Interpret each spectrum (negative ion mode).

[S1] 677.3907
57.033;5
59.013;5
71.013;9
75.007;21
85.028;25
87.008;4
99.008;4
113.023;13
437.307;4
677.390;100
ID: C37H57O11-; most likely C37H58O11 as [M-H]-. No structure assigned. Collision energy 27.5.

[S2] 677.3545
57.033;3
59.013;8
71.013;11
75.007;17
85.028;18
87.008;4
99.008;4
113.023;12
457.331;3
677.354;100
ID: C36H53O12-; most likely C36H54O12 as [M-H]-. No structure assigned. Collision energy 27.5.

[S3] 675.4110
471.348;100 <C30H47O4->
472.351;15
ID: C38H59O10-; most likely C38H60O10 as [M-H]-. No structure assigned. Confidence 0.75. Collision energy 27.5.
Structure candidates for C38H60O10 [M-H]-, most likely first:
CC(=O)OCC1OC(OC(=O)C23CCC(C)(C)CC2C2=CCC4C5(C)CCC(O)C(C)(CO)C5CCC4(C)C2(C)CC3)C(O)C(O)C1O (in silico) 11%
none of these 89%

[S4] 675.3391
59.013;30
71.013;24
72.992;34
85.028;26
89.023;10
101.023;11
103.002;10
113.023;30 <C3H3N3O2-•>
193.035;18 <C6H9O7->
675.338;100 <C37H47N4O8- (precursor)>
ID: Ion formula probably C37H47N4O8-. Confidence 0.57. Collision energy 27.5.

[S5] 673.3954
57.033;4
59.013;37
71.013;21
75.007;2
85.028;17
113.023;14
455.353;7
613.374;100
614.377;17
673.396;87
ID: The ion is C38H57O10-. Collision energy 27.5.

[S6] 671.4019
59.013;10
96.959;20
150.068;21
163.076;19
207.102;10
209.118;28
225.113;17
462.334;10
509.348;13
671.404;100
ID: Losses from the precursor: C6H10O5 to 509.348. Collision energy 27.5.

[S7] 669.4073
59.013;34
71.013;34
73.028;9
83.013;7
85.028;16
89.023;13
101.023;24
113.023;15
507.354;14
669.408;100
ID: Losses from the precursor: C6H10O5 to 507.354. Formula candidates: C33H57N4O10-, score 0.18. Collision energy 27.5.

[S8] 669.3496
59.013;12
165.128;11 <C11H17O->
183.138;100 <C11H19O2->
195.139;13 <C12H19O2->
205.123;12 <C13H17O2->
209.118;8 <C12H17O3->
223.133;85 <C13H19O3->
227.128;8 <C12H19O4->
253.093;8 <C9H17O8->
669.349;91 <C34H53O13- (precursor)>
ID: A weak lead: MGDG 25:5;O3, C34H54O13, [M-H]-. Confidence 0.51. Collision energy 27.5.

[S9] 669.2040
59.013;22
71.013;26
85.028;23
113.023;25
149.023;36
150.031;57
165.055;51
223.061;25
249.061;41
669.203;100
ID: By mass alone: 150.031 C6H4N3O2-. Collision energy 27.5.

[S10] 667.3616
57.033;4
71.013;4
75.007;19
85.028;16
113.023;11
455.353;5 <C30H47O3->
555.365;2
631.385;100 <C36H55O9- (loss of HCl)>
632.388;23
ID: Tentatively Calenduloside E, CC1(C)CCC2(C(=O)O)CCC3(C)C(=CCC4C5(C)CCC(OC6OC(C(=O)O)C(O)C(O)C6O)C(C)(C)C5CCC43C)C2C1 or a related isomer (C36H56O9, [M+Cl]-). Likely class: Prenol lipids. Confidence 0.60. Collision energy 27.5.
Structure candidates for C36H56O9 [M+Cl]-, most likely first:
Calenduloside E, CC1(C)CCC2(C(=O)O)CCC3(C)C(=CCC4C5(C)CCC(OC6OC(C(=O)O)C(O)C(O)C6O)C(C)(C)C5CCC43C)C2C1 39%
none of these 61%

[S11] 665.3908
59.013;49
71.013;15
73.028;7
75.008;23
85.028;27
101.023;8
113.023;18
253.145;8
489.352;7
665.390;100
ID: C36H57O11-; most likely C36H58O11 as [M-H]-. No structure assigned. Collision energy 27.5.

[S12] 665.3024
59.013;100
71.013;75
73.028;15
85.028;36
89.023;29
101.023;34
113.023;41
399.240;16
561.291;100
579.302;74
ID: Losses from the precursor: C3H2O3 to 579.302. Collision energy 27.5.

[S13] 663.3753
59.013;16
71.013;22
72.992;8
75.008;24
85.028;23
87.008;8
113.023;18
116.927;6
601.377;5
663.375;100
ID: Formula candidates: C37H51N4O7-, score 0.14. Collision energy 27.5.

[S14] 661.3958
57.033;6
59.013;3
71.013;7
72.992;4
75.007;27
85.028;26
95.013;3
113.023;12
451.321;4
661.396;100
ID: C37H57O10-; most likely C37H58O10 as [M-H]-. No structure assigned. Collision energy 27.5.

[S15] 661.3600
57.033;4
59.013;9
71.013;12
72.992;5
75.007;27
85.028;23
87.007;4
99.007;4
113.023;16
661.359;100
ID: Formula candidates: C37H49N4O7-, score 0.09. Collision energy 27.5.

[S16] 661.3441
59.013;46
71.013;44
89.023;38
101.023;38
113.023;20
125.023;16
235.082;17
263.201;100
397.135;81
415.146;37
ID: The ion is C32H53O14-. Collision energy 27.5.

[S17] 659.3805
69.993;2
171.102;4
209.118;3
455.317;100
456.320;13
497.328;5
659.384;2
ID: Formula candidates: C38H51N4O6-, score 0.09. Collision energy 27.5.

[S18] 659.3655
59.013;5
71.013;3
183.138;6 <C11H19O2->
211.133;100 <C12H19O3->
212.137;7
253.094;6 <C9H17O8->
323.104;3
447.223;7 <C21H35O10->
627.247;3
641.354;4 <C33H53O12- (loss of H2O)>
ID: C33H55O13-; most likely C33H56O13 as [M-H]-. No structure assigned. Confidence 0.85. Collision energy 27.5.

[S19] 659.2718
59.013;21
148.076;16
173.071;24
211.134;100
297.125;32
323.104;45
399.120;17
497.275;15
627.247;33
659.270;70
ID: Losses from the precursor: CH4O to 627.247. Collision energy 27.5.

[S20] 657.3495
59.013;13
171.102;24 <C9H15O3->
209.118;13 <C12H17O3->
211.133;14 <C12H19O3->
233.154;19 <C15H21O2->
249.149;11 <C15H21O3->
403.249;20 <C24H35O5->
421.259;26 <C24H37O6->
639.338;12 <C33H51O12- (loss of H2O)>
657.349;100 <C33H53O13- (precursor)>
ID: C33H53O13-; most likely C33H54O13 as [M-H]-. No structure assigned. Confidence 0.81. Collision energy 27.5.

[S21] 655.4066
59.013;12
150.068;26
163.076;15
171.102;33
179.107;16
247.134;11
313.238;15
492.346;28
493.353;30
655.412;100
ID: Losses from the precursor: C6H10O5 to 493.353. Collision energy 27.5.

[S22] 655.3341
59.013;14
109.065;13
183.138;41 <C11H19O2->
207.102;44 <C12H15O3->
209.118;75 <C12H17O3->
211.133;100 <C12H19O3->
225.113;22 <C12H17O4->
401.233;19 <C24H33O5->
637.323;35 <C33H49O12- (loss of H2O)>
655.334;63 <C33H51O13- (precursor)>
ID: C33H51O13-; most likely C33H52O13 as [M-H]-. No structure assigned. Confidence 0.80. Collision energy 27.5.

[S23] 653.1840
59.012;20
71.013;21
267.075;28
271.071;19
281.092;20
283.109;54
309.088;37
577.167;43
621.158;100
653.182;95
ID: Losses from the precursor: CH4O to 621.158. Collision energy 27.5.

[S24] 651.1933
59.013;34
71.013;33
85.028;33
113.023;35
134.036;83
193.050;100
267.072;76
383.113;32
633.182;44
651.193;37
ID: Losses from the precursor: H2O to 633.182. Formula candidates: C31H31N4O12-, score 0.11. Collision energy 27.5.

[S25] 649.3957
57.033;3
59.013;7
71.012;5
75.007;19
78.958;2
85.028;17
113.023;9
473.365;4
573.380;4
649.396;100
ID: C36H57O10-; most likely C36H58O10 as [M-H]-. No structure assigned. Collision energy 27.5.

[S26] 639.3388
59.013;25
71.013;25
171.102;100 <C9H15O3->
233.154;28 <C15H21O2->
249.149;43 <C15H21O3->
385.238;31 <C24H33O4->
403.249;66 <C24H35O5->
421.260;24 <C24H37O6->
621.328;71 <C33H49O11- (loss of H2O)>
639.339;62 <C33H51O12- (precursor)>
ID: Ion formula probably C33H51O12-. Confidence 0.63. Collision energy 27.5.

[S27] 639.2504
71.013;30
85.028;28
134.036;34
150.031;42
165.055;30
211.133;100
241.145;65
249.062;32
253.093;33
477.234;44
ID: By mass alone: 150.031 C6H4N3O2-. Collision energy 27.5.

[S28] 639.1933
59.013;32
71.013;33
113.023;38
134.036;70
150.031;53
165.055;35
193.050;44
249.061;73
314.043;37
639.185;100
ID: By mass alone: 150.031 C6H4N3O2-. Formula candidates: C30H31N4O12-, score 0.10. Collision energy 27.5.

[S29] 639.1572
259.024;9
285.040;9 <C15H9O6->
287.020;32
301.035;9 <C15H9O7->
302.043;10 <C15H10O7-•>
313.036;12 <C16H9O7->
315.016;16
330.038;31 <C16H10O8-•>
331.045;20 <C16H11O8->
639.156;100 <C28H31O17- (precursor)>
ID: [M-H]- of C28H32O17; probably laricitrin 3-O-rutinoside, COc1cc(-c2oc3cc(O)cc(O)c3c(=O)c2OC2OC(COC3OC(C)C(O)C(O)C3O)C(O)C(O)C2O)cc(O)c1O or a near isomer. Confidence 0.76. Collision energy 27.5.

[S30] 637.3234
59.013;5
117.033;14
119.049;25 <C6H5N3-•>
145.029;100
163.039;19 <C9H7O3->
287.223;9 <C16H31O4->
401.233;6 <C24H33O5->
433.259;70 <C25H37O6->
434.263;8
637.323;19 <C34H45N4O8- (precursor)>
ID: Ion formula probably C34H45N4O8-. Confidence 0.57. Collision energy 27.5.

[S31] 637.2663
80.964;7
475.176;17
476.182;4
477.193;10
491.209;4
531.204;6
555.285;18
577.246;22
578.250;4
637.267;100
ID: Losses from the precursor: C2H4O2 to 577.246, C6H10O4 to 491.209. Collision energy 27.5.

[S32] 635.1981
59.013;50
71.013;56
85.028;50
113.023;60
267.067;47 <C16H11O4->
281.088;65 <C10H17O9->
353.103;100 <C20H17O6->
605.188;50 <C29H33O14- (loss of CH2O)>
617.188;85 <C30H33O14- (loss of H2O)>
635.198;65 <C30H35O15- (precursor)>
ID: Ion formula probably C30H35O15-. Confidence 0.82. Collision energy 27.5.

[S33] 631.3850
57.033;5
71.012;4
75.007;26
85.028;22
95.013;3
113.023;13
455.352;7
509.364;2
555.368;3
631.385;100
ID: The ion is C36H55O9-. Collision energy 27.5.

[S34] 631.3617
78.958;47
110.984;33
152.995;19 <C3H6O5P->
165.128;49 <C11H17O->
167.011;19 <C4H8O5P->
183.138;67 <C11H19O2->
227.129;25 <C12H19O4->
377.137;20 <C16H26O8P->
395.148;100 <C16H28O9P->
631.362;17 <C32H56O10P- (precursor)>
ID: Ion formula probably C32H56O10P-. Collision energy 27.5.

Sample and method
Source given for the study: Sesbania cannabina
Instrument: Q Exactive
Title: Reference metabolome of Sesbania cannabina, several tissues, redundant spectra removed
